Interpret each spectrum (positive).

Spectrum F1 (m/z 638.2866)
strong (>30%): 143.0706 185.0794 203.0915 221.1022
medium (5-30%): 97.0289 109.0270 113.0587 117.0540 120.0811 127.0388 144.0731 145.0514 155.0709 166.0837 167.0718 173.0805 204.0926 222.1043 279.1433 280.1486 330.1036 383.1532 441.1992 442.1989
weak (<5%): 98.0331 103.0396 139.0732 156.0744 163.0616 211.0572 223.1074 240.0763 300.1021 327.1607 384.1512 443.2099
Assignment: Fragments with one fitting formula: 155.0709 C8H11O3+, 120.0811 C8H10N+, 117.0540 C5H9O3+, 97.0289 C5H5O2+. RT 38 s.

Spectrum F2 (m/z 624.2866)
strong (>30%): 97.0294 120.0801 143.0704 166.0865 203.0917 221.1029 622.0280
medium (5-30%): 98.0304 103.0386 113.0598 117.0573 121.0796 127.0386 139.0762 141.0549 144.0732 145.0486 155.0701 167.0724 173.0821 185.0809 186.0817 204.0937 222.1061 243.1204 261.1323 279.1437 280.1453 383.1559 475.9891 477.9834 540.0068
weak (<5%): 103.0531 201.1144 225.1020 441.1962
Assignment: Fragments with one fitting formula: 139.0762 C8H11O2+, 120.0801 C8H10N+, 103.0386 C4H7O3+, 97.0294 C5H5O2+. RT 39 s.

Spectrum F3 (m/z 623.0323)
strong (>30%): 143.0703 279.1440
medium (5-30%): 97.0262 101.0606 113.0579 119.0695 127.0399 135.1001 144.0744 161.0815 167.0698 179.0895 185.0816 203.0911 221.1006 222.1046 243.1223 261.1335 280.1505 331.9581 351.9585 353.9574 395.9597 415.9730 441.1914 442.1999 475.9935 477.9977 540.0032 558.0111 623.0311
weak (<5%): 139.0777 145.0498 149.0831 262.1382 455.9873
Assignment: Fragments with one fitting formula: 119.0695 C5H11O3+, 101.0606 C5H9O2+. RT 49 s.

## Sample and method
Sample origin: Homo sapiens
MS platform: maXis
Study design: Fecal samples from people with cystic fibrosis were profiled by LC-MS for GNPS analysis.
Material: feces
Clinical group: cystic fibrosis
Project: CF Fecal study
Keywords: cystic fibrosis, fecal
